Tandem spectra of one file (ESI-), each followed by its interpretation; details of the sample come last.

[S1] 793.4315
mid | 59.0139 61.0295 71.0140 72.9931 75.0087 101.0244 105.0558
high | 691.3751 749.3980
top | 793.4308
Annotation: By mass alone: 105.0558 C4H9O3-, 101.0244 C4H5O3-, 75.0087 C2H3O3-, 72.9931 C2HO3-, 71.0140 C3H3O2-, 61.0295 C2H5O2-, 59.0139 C2H3O2-. Formula: undetermined. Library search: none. tR 8.1 min. CE 30.

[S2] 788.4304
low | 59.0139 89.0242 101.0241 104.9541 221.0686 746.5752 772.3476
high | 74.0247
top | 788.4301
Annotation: By mass alone: 101.0241 C4H5O3-, 89.0242 C3H5O3-, 74.0247 C2H4NO2-, 59.0139 C2H3O2-. Possible markers: 74.0247 (glycinate). Formula: undetermined. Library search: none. tR 9.7 min. CE 30.

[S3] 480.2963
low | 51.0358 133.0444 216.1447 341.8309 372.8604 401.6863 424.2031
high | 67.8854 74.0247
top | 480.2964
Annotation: Ion formula probably C26H42NO7-. Class: Steroids and steroid derivatives. Confidence 0.61. tR 9.6 min. CE 30.
Fragment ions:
74.0247: C2H4NO2-
480.2964: C26H42NO7- (precursor)
Possible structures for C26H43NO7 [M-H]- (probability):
CC(CCC(=O)NCC(=O)O)C1CCC2C3C(O)CC4C(O)C(O)CCC4(C)C3CC(O)C12C, p=12%
CC(CCC(=O)NCC(=O)O)C1CCC2C3C(O)C(O)C4CC(O)CCC4(C)C3CC(O)C12C (in silico), p=6%
other, p=82%

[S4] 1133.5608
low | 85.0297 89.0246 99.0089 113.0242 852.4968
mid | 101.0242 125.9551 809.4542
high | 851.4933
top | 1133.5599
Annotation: Neutral losses: C12H20O10 to 809.4542. By mass alone: 113.0242 C5H5O3-, 101.0242 C4H5O3-, 99.0089 C4H3O3-, 89.0246 C3H5O3-, 85.0297 C4H5O2-. Possible markers: 113.0242 (hexuronic acid or hexose fragment). Formula: undetermined. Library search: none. tR 9.6 min. CE 30.

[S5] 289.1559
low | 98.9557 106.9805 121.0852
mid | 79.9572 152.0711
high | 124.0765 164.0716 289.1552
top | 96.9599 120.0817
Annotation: Ion formula probably C16H21N2O3-. Confidence 0.70. The spectrum may be mixed. tR 9.6 min. CE 30.
Fragment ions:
120.0817: C8H10N-
124.0765: C7H10NO-
152.0711: C8H10NO2-
164.0716: C9H10NO2-
289.1552: C16H21N2O3- (precursor)

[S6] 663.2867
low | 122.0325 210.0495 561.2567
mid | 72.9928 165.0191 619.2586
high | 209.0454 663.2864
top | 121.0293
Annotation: Candidate ion formulas, none certain: C35H43N4O7S- (92% of fragment height). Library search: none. tR 9.7 min. CE 30.

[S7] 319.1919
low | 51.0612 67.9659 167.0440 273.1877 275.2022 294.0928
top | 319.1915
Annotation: The ion is C19H27O4-. tR 8.4 min. CE 30.

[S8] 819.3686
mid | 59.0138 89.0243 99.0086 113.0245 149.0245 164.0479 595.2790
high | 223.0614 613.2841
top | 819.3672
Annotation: By mass alone: 113.0245 C5H5O3-, 99.0086 C4H3O3-, 89.0243 C3H5O3-, 59.0138 C2H3O2-. Possible markers: 113.0245 (hexuronic acid or hexose fragment), 89.0243 (lactate). Formula: undetermined. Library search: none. tR 8.7 min. CE 30.

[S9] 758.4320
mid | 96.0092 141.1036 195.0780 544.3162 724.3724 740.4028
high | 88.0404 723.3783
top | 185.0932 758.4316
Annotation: By mass alone: 141.1036 C7H13N2O-, 96.0092 C4H2NO2-, 88.0404 C3H6NO2-. Formula: undetermined. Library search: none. tR 8.6 min. CE 30.

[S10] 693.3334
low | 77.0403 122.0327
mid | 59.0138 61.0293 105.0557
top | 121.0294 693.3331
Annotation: By mass alone: 105.0557 C4H9O3-, 59.0138 C2H3O2-. Formula: undetermined. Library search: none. tR 9.7 min. CE 30.

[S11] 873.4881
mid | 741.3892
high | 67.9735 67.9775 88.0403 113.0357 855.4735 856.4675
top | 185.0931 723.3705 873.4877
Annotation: By mass alone: 113.0357 C4H5N2O2-, 88.0403 C3H6NO2-. Formula: undetermined. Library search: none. tR 8.6 min. CE 30.

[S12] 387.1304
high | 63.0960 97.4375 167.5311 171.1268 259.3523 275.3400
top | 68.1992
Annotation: The ion is C17H23O10-. Another ion of the same compound would help confirm this. Some main peaks are unassigned, so the spectrum may be mixed. tR 8.1 min. CE 30.

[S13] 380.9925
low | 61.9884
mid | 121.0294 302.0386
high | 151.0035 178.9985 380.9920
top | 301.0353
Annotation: [M-H]- of C15H10O10S; a weak lead is quercetin 3'-sulfate, O=c1c(O)c(-c2ccc(O)c(OS(=O)(=O)O)c2)oc2cc(O)cc(O)c12 or something close to it. Class: Flavonoids. Confidence 0.52. tR 9.0 min. CE 30.
Fragment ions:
121.0294: C7H5O2-
301.0353: C15H9O7- (SO3 lost)
380.9920: C15H9O10S- (precursor)
Possible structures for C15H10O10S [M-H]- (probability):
Quercetin 3-O-sulfate, O=c1c(OS(=O)(=O)O)c(-c2ccc(O)c(O)c2)oc2cc(O)cc(O)c12, p=30%
quercetin 3'-sulfate, O=c1c(O)c(-c2ccc(O)c(OS(=O)(=O)O)c2)oc2cc(O)cc(O)c12, p=19%
O=c1c(O)c(-c2ccc(OS(=O)(=O)O)c(O)c2)oc2cc(O)cc(O)c12, p=11%
other, p=40%

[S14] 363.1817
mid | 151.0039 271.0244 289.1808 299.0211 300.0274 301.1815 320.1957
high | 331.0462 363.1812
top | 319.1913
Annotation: Ion formula probably C20H27O6-. Confidence 0.90. tR 8.6 min. CE 30.
Fragment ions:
289.1808: C18H25O3- (C2H2O3 lost)
301.1815: C19H25O3- (CH2O3 lost)
319.1913: C19H27O4- (CO2 lost)
363.1812: C20H27O6- (precursor)

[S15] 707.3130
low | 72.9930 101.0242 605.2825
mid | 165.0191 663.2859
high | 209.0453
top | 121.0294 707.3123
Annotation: Candidate ion formulas, none certain: C37H47N4O8S- (92% of fragment height). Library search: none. tR 9.8 min. CE 30.

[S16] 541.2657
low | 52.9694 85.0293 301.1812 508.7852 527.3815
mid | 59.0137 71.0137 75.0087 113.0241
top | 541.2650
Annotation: Ion formula probably C27H41O11-. Confidence 0.79. tR 9.5 min. CE 30.
Fragment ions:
59.0137: C2H3O2-
71.0137: C3H3O2-
75.0087: C2H3O3-
85.0293: C4H5O2-
113.0241: C5H5O3-
301.1812: C19H25O3-
541.2650: C27H41O11- (precursor)

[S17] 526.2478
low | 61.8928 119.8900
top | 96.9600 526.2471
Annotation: Ion C26H40NO8S-, likely [M-H]- of C26H41NO8S; structure open. Class: Steroids and steroid derivatives. This scan alone may not settle the call. Confidence 0.92. tR 9.6 min. CE 30.
Fragment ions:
96.9600: HO4S-
526.2471: C26H40NO8S- (precursor)
Possible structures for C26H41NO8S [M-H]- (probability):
CC(CCC(=O)NCC(=O)O)C1CCC2C3C(O)C=C4CC(OS(=O)(=O)O)CCC4(C)C3CCC12C, p=35%
other, p=65%

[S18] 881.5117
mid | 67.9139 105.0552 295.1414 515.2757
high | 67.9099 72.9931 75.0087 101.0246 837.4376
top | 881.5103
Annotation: By mass alone: 105.0552 C4H9O3-, 101.0246 C4H5O3-, 75.0087 C2H3O3-, 72.9931 C2HO3-. Formula: undetermined. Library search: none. tR 8.5 min. CE 30.

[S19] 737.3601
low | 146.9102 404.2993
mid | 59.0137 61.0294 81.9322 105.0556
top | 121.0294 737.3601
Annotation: Candidate ion formulas, none certain: C34H57O17- (77% of fragment height). Assuming C34H57O17-: peaks explained: 121.0294 C7H5O2-, 105.0556 C4H9O3-, 61.0294 C2H5O2-, 59.0137 C2H3O2-. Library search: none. tR 9.8 min. CE 30.

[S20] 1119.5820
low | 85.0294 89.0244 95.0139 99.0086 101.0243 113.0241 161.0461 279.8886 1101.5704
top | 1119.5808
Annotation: Neutral losses: H2O to 1101.5704. By mass alone: 113.0241 C5H5O3-, 101.0243 C4H5O3-, 99.0086 C4H3O3-, 95.0139 C5H3O2-, 89.0244 C3H5O3-, 85.0294 C4H5O2-. Possible markers: 113.0241 (hexuronic acid or hexose fragment), 89.0244 (lactate). Formula: undetermined. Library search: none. tR 9.3 min. CE 30.

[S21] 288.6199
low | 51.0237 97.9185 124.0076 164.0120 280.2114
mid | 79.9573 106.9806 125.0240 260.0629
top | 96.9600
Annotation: Reads as inorganic or metal-containing ion. Confidence 0.80. tR 8.5 min. CE 30.

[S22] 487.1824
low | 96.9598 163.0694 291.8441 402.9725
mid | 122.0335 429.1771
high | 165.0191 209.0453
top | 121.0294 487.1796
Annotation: Ion C22H31O12-, likely [M-H]- of C22H32O12; structure open. Class: Benzene and substituted derivatives. Confidence 0.83. tR 9.0 min. CE 30.
Fragment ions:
121.0294: C7H5O2-
165.0191: C8H5O4-
209.0453: C10H9O5-
429.1771: C20H29O10- (C2H2O2 lost)
487.1796: C22H31O12- (precursor)
Possible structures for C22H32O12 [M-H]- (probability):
O=C(O)COCCOCCOCCOCCOCCOC(=O)c1ccc(C(=O)OCCO)cc1 (in silico), p=11%
other, p=89%

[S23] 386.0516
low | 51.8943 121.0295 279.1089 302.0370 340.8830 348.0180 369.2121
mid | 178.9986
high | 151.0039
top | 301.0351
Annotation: Ion formula probably C18H12NO9-. Confidence 0.60. tR 9.7 min. CE 30.
Fragment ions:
301.0351: C15H9O7- (C3H3NO2 lost)

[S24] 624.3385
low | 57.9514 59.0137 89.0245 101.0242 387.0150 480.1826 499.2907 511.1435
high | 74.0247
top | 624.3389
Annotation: Ion formula probably C32H50NO11-. Confidence 0.61. tR 9.7 min. CE 30.
Fragment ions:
59.0137: C2H3O2-
74.0247: C2H4NO2-
101.0242: C4H5O3-
499.2907: C26H43O9-
624.3389: C32H50NO11- (precursor)

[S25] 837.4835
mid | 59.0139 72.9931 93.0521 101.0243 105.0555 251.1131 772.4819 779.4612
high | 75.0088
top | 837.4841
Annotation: By mass alone: 105.0555 C4H9O3-, 101.0243 C4H5O3-, 75.0088 C2H3O3-, 72.9931 C2HO3-, 59.0139 C2H3O2-. Formula: undetermined. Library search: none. tR 8.3 min. CE 30.

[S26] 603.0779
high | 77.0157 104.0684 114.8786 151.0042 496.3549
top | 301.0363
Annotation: Ion formula probably C30H19O14-. Confidence 0.54. tR 9.7 min. CE 30.
Fragment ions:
301.0363: C15H9O7-

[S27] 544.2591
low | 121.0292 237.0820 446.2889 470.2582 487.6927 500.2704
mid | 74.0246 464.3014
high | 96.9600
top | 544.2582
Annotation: [M-H]- of C26H43NO9S; a weak lead is CC(CCC(=O)NCC(=O)O)C1CCC2C3C(O)CC4CC(OS(=O)(=O)O)CCC4(C)C3CC(O)C12C or something close to it. Class: Steroids and steroid derivatives. Confidence 0.51. tR 9.4 min. CE 30.
Fragment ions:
74.0246: C2H4NO2-
96.9600: HO4S-
121.0292: C7H5O2-
464.3014: C26H42NO6- (SO3 lost)
470.2582: C24H40NO6S- (C2H2O3 lost)
500.2704: C25H42NO7S- (CO2 lost)
544.2582: C26H42NO9S- (precursor)
Possible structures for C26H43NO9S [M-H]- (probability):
CC(CCC(=O)NCC(=O)O)C1CCC2C3C(O)CC4CC(OS(=O)(=O)O)CCC4(C)C3CC(O)C12C, p=5%
CC(CCC(=O)NCC(=O)O)C1CCC2C3C(OS(=O)(=O)O)CC4CC(O)CCC4(C)C3CC(O)C12C, p=4%
Cholane glycine derivative, CC(CCC(=O)NCC(=O)O)C1CCC2C3C(O)CC4CC(O)CCC4(C)C3CC(OS(=O)(=O)O)C12C, p=3%
other, p=88%

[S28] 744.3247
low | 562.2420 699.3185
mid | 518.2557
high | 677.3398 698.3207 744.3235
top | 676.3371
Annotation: Candidate ion formulas, none certain: C39H54NO9S2- (93% of fragment height). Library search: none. tR 9.5 min. CE 30.

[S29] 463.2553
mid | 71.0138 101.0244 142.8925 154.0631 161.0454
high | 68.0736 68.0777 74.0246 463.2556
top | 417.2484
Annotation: Ion formula probably C22H39O10-. Confidence 0.74. tR 8.4 min. CE 30.
Fragment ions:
71.0138: C3H3O2-
101.0244: C4H5O3-
154.0631: C8H10O3-•
161.0454: C6H9O5-
417.2484: C21H37O8- (CH2O2 lost)
463.2556: C22H39O10- (precursor)

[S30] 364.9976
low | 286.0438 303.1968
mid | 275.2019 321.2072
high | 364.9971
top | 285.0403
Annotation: Ion C15H9O9S-, likely [M-H]- of C15H10O9S; structure open. This scan alone may not settle the call. Confidence 0.83. The spectrum may be mixed. tR 8.8 min. CE 30.
Fragment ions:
285.0403: C15H9O6- (SO3 lost)
364.9971: C15H9O9S- (precursor)
Possible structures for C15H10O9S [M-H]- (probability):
Luteolin 7-sulfate, O=c1cc(-c2ccc(O)c(O)c2)oc2cc(OS(=O)(=O)O)cc(O)c12, p=35%
Kaempferol 7-O-sulfate, O=c1c(O)c(-c2ccc(O)cc2)oc2cc(OS(=O)(=O)O)cc(O)c12, p=6%
Luteolin 4'-sulfate, O=c1cc(-c2ccc(OS(=O)(=O)O)c(O)c2)oc2cc(O)cc(O)c12, p=6%
Kaempferol 3-O-sulfate, O=c1c(OS(=O)(=O)O)c(-c2ccc(O)cc2)oc2cc(O)cc(O)c12, p=5%
Luteolin 3'-sulfate, O=c1cc(-c2ccc(O)c(OS(=O)(=O)O)c2)oc2cc(O)cc(O)c12, p=5%
other, p=43%

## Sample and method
Instrument: Thermo Scientific Q Exactive Plus
MassIVE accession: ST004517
